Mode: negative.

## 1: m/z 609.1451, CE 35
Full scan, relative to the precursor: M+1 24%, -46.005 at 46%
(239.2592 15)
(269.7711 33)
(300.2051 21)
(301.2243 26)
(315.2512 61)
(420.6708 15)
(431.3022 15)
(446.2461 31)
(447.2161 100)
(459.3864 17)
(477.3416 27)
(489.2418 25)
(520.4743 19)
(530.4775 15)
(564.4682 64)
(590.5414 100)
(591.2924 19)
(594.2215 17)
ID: Tentative composition C27H29O16-. Much of the strong signal is not assigned to this ion. Retention time: 46.0 min.

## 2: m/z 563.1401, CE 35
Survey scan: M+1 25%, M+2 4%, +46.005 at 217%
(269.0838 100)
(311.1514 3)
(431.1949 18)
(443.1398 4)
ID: The ion is C26H27O14-. A better scan would help confirm this. Retention time: 46.1 min.

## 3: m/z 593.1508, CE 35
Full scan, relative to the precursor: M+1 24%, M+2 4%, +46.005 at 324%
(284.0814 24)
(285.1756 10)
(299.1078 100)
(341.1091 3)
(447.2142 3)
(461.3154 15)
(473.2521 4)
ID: Tentative composition C27H29O15-. A better scan would help confirm this. Retention time: 46.1 min.
Assigned peaks: 299.1078 = C21H15O2-

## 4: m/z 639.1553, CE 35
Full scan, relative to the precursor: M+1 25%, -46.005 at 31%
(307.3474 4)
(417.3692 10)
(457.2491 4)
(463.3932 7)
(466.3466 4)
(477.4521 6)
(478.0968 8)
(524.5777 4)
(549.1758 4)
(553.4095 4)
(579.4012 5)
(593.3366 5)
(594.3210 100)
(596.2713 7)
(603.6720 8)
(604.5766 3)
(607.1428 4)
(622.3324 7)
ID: Tentative composition C28H31O17-. Much of the strong signal is not assigned to this ion. Retention time: 46.1 min.

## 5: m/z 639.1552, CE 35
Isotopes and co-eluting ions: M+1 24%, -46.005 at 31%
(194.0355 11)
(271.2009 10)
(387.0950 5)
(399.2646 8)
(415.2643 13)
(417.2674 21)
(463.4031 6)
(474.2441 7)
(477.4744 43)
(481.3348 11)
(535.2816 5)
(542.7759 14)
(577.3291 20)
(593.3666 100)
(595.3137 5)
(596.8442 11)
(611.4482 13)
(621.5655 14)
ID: Tentative composition C28H31O17-. A better scan would help confirm this. Much of the strong signal is not assigned to this ion. Retention time: 46.1 min.

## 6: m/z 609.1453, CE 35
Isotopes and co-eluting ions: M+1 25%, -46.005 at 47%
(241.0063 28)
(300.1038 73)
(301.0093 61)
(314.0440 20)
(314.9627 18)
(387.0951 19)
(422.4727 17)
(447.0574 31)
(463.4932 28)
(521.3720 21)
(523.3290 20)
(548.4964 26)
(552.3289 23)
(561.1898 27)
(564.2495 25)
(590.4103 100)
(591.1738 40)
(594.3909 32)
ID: Tentative composition C27H29O16-. Much of the strong signal is not assigned to this ion. Retention time: 46.1 min.

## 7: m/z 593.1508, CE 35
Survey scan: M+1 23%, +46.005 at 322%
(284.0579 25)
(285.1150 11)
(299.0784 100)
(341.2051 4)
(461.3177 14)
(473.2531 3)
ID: Tentative composition C27H29O15-. A better scan would help confirm this. Retention time: 46.1 min.
Assigned peaks: 299.0784 = C13H15O8-

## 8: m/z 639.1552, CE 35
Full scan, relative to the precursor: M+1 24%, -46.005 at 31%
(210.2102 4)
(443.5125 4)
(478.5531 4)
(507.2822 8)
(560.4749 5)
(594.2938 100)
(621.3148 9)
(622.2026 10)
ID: Tentative composition C28H31O17-. A better scan would help confirm this. Much of the strong signal is not assigned to this ion. Retention time: 46.1 min.

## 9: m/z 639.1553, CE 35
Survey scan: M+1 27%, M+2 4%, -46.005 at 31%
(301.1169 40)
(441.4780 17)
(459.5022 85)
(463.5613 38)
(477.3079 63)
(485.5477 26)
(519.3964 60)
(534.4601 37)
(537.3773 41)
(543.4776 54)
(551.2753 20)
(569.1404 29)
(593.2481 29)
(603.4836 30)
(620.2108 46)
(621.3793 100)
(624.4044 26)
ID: Tentative composition C28H31O17-. A better scan would help confirm this. Much of the strong signal is not assigned to this ion. Retention time: 46.1 min.

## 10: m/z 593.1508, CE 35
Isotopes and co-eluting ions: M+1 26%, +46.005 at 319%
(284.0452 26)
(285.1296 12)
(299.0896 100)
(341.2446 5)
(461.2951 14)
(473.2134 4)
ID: Tentative composition C27H29O15-. A better scan would help confirm this. Retention time: 46.1 min.

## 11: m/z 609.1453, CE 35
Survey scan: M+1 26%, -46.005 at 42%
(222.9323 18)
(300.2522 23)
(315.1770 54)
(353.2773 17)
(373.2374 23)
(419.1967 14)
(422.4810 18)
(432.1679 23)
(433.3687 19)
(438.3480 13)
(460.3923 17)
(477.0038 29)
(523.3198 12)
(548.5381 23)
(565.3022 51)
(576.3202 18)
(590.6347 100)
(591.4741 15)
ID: The ion is C27H29O16-. Much of the strong signal is not assigned to this ion. Retention time: 46.1 min.

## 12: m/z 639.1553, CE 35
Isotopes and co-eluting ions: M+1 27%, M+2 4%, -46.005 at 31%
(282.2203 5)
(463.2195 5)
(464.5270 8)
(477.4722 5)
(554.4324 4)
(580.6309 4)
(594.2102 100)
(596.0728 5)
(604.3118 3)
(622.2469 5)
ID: Tentative composition C28H31O17-. Much of the strong signal is not assigned to this ion. Retention time: 46.1 min.

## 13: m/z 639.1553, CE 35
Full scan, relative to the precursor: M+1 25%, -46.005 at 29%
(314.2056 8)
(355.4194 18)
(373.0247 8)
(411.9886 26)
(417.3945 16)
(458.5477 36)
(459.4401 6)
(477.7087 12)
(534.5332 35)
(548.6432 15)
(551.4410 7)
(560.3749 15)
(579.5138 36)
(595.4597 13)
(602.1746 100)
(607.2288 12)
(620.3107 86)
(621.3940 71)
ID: Tentative composition C28H31O17-. A better scan would help confirm this. Much of the strong signal is not assigned to this ion. Retention time: 46.1 min.

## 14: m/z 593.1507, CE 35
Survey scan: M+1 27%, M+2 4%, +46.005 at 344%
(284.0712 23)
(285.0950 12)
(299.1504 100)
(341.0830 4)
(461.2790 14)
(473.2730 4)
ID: Tentative composition C27H29O15-. A better scan would help confirm this. Retention time: 46.2 min.
Assigned peaks: 299.1504 = C15H23O6-

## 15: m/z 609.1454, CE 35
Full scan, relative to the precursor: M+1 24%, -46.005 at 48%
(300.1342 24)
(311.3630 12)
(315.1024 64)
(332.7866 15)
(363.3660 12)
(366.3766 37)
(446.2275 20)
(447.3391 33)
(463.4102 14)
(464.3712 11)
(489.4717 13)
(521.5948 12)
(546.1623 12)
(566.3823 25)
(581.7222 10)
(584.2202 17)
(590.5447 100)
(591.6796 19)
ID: Tentative composition C27H29O16-. Much of the strong signal is not assigned to this ion. Retention time: 46.2 min.

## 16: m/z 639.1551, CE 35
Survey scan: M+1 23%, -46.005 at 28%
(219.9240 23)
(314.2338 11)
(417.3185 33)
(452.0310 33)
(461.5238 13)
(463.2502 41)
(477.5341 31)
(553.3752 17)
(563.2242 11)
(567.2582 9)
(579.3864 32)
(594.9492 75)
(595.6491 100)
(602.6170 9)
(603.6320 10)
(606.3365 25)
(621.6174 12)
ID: Tentative composition C28H31O17-. A better scan would help confirm this. Much of the strong signal is not assigned to this ion. Retention time: 46.2 min.

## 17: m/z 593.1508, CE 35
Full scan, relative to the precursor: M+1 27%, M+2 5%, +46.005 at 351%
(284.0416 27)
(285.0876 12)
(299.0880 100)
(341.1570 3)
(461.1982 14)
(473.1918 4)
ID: Tentative composition C27H29O15-. A better scan would help confirm this. Retention time: 46.2 min.

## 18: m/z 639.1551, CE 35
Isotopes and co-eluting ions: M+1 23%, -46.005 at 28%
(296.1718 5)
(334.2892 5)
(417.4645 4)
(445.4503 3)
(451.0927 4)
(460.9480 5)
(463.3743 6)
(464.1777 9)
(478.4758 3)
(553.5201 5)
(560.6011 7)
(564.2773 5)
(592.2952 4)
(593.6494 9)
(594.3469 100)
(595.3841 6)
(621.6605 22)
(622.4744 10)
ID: Tentative composition C28H31O17-. A better scan would help confirm this. Much of the strong signal is not assigned to this ion. Retention time: 46.2 min.

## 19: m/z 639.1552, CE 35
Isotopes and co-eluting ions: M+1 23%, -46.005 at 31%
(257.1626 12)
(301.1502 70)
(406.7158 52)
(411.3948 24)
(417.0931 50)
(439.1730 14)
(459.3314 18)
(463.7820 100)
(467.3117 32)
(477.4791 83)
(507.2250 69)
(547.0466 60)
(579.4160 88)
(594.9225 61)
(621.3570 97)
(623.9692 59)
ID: Tentative composition C28H31O17-. A better scan would help confirm this. Much of the strong signal is not assigned to this ion. Retention time: 46.2 min.

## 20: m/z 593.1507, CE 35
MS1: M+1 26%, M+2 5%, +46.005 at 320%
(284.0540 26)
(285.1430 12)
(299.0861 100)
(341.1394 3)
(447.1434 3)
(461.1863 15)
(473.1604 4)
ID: Likely formula C27H30O15 ([M-H]-, ion C27H29O15-). A better scan would help confirm this. Retention time: 46.2 min.
Structure candidates for C27H30O15 [M-H]-, most likely first: 3'-Methoxyapiin, COc1cc(-c2cc(=O)c3c(O)cc(OC4OC(CO)C(O)C(O)C4OC4OCC(O)(CO)C4O)cc3o2)ccc1O, p=0.08 | COc1cc(-c2cc(=O)c3c(O)cc(OC4OC(CO)C(O)C(O)C4OC4OC(CO)C(O)C4O)cc3o2)ccc1O, p=0.03 | not listed, p=0.89
Assigned peaks: 284.0540 = C12H12O8-•

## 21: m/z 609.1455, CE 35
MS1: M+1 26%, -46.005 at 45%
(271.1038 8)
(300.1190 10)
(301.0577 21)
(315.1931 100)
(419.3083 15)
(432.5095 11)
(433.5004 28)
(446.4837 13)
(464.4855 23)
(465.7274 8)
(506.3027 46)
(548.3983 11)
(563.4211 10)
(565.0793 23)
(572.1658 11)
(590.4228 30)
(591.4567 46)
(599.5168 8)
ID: The ion is C27H29O16-. Much of the strong signal is not assigned to this ion. Retention time: 46.2 min.

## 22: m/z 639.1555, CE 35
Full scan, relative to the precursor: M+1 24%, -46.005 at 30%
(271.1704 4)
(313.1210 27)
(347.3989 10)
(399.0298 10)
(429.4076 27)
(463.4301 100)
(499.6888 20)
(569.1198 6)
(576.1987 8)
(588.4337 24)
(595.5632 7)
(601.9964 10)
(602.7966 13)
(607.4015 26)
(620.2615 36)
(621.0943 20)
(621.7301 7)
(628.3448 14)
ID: Tentative composition C28H31O17-. A better scan would help confirm this. Much of the strong signal is not assigned to this ion. Retention time: 46.2 min.

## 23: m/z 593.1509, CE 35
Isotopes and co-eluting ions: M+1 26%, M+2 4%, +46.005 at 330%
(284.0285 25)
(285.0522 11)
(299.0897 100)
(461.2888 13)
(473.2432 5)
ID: The ion is C27H29O15-. A better scan would help confirm this. Retention time: 46.3 min.

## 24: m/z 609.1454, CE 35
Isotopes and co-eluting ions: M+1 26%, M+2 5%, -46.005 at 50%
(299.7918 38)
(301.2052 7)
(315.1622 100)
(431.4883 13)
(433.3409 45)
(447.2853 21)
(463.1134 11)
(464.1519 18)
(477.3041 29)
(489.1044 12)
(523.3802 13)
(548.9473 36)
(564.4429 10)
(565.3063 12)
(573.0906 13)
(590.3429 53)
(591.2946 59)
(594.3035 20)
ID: Tentative composition C27H29O16-. Much of the strong signal is not assigned to this ion. Retention time: 46.3 min.

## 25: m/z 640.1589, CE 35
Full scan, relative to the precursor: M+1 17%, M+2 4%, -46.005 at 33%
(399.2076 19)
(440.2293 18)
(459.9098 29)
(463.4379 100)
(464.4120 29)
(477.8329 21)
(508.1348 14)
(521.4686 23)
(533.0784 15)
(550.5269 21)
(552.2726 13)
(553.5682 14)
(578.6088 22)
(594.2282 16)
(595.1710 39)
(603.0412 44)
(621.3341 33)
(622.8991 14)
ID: Tentative composition C28H31O17-. What was isolated is the M+1 isotope of that ion. Retention time: 46.3 min.

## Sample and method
Listed for the study as a whole: Petroselinum crispum, blank sample
Mass spectrometer: LTQ-FT (Thermo Fisher Scientific)
Sample: cultivar: Paramount; organism: Petroselinum crispum; tissue: shoot
Data set: LC-MS analysis of parsley
Accession: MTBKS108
